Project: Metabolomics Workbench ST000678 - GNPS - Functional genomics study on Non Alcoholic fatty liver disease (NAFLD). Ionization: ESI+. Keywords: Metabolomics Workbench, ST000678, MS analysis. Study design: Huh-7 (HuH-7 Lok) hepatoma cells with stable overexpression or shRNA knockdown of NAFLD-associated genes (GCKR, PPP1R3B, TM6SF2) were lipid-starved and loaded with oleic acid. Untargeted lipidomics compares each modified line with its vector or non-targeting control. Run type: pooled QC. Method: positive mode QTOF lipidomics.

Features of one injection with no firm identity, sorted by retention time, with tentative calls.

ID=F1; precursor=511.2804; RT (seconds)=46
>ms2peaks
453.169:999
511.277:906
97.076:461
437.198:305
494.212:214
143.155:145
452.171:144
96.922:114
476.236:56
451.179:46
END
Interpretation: Fragments with one fitting formula: 143.155 C8H19N2+, 97.076 C5H9N2+. No confident formula. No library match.

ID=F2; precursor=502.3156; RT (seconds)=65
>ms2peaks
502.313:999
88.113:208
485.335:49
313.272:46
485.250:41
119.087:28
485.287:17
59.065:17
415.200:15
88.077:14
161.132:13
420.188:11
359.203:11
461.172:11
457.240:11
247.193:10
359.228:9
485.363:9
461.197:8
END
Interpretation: Candidate ion formulas, none certain: C29H44NO6+, score 0.71. Assuming C29H44NO6+: fragment formulas: 313.272 C19H37O3+, 161.132 C12H17+. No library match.

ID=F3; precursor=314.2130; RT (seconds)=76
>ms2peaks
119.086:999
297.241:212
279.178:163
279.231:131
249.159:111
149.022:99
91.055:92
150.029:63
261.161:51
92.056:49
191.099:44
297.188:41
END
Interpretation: Fragments with one fitting formula: 119.086 C9H11+, 91.055 C7H7+. No confident formula. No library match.

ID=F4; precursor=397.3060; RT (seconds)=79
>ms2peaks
119.086:999 [C9H11+]
263.127:987
135.081:820 [C9H11O+]
207.101:730 [C12H15O3+]
397.306:566 [precursor]
133.064:509 [C9H9O+]
107.086:318 [C8H11+]
199.109:270 [C9H15N2O3+]
171.114:150
217.122:133 [C14H17O2+]
145.100:118
95.050:116
149.099:110
111.047:110
101.023:106 [C4H5O3+]
113.061:101
157.099:88
81.031:82
129.058:77
296.177:73
304.702:70
151.081:67
END
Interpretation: Ion formula probably C22H41N2O4+. This ion alone may not settle the call.

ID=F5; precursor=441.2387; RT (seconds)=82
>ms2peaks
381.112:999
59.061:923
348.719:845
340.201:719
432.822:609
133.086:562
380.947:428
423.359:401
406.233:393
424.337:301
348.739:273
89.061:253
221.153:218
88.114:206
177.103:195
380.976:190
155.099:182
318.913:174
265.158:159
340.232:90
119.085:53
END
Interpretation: Fragments with one fitting formula: 133.086 C6H13O3+, 119.085 C9H11+. Commonly read as 133.086 (polyethylene glycol unit), though other structures fit. No confident formula. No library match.

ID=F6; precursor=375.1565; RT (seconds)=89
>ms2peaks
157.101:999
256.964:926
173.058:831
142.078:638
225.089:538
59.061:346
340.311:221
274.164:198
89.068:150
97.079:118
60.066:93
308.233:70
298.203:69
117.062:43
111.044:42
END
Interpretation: Fragments with one fitting formula: 157.101 C12H13+, 59.061 C2H7N2+. No confident formula. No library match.

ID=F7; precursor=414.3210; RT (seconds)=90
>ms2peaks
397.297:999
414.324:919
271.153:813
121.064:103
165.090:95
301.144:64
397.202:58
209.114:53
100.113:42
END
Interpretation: Composition C23H44NO5+; not identified further. This scan alone may not settle the call.

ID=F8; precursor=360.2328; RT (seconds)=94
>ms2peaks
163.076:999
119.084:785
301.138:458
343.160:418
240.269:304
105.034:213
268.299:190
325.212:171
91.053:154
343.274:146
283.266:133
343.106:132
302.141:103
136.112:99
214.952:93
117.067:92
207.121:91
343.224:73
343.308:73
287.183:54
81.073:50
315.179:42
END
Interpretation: Fragments with one fitting formula: 136.112 C9H14N+, 91.053 C7H7+. Commonly read as 91.053 (benzyl or tropylium), though other structures fit. No confident formula. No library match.

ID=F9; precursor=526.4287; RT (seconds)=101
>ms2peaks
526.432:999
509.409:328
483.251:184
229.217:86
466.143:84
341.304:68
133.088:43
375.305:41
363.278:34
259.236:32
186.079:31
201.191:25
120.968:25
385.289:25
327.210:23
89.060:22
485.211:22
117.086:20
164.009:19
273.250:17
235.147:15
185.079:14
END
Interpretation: Ion formula probably C27H60NO8+. This scan alone may not settle the call.

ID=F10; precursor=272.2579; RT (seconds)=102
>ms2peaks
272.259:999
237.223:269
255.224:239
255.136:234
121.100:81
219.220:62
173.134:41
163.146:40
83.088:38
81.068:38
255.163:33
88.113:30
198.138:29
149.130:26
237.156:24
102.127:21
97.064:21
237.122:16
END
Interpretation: Ion formula probably C16H34NO2+.

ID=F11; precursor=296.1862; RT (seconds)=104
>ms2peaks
149.023:999 [C8H5O3+]
279.159:215 [C16H23O4+]
205.086:183
END
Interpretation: Likely Dibutyl phthalate, CCCCOC(=O)c1ccccc1C(=O)OCCCC or a close isomer (C16H22O4, [M+NH4]+). Class: Benzene and substituted derivatives.
Candidates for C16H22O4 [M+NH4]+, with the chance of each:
  45% Dibutyl phthalate, CCCCOC(=O)c1ccccc1C(=O)OCCCC
  3% Diisobutyl phthalate, CC(C)COC(=O)c1ccccc1C(=O)OCC(C)C
  52% not listed

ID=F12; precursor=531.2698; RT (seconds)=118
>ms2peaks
410.293:999
122.071:943
531.275:311 [precursor]
409.296:249
123.074:236
119.085:82 [C9H11+]
408.294:57
END
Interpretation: Ion formula probably C24H45NaO9P+. This ion alone may not settle the call.

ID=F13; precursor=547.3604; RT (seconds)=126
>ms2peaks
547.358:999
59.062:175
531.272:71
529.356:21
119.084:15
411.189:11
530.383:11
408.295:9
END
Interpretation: Ion formula probably C27H56KO8+. This ion alone may not settle the call.

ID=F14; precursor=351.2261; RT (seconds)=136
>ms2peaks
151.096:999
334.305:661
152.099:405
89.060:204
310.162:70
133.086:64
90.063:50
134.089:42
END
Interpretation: Fragments with one fitting formula: 133.086 C6H13O3+, 89.060 C4H9O2+. Commonly read as 89.060 (polyethylene glycol unit), though other structures fit. No confident formula. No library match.

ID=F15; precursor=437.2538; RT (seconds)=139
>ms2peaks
295.193:999
377.198:943 [C22H25N4O2+]
377.129:270
355.215:202
336.223:153
261.042:116
217.051:58
396.251:51
355.263:44
END
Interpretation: Ion formula probably C25H33N4O3+.
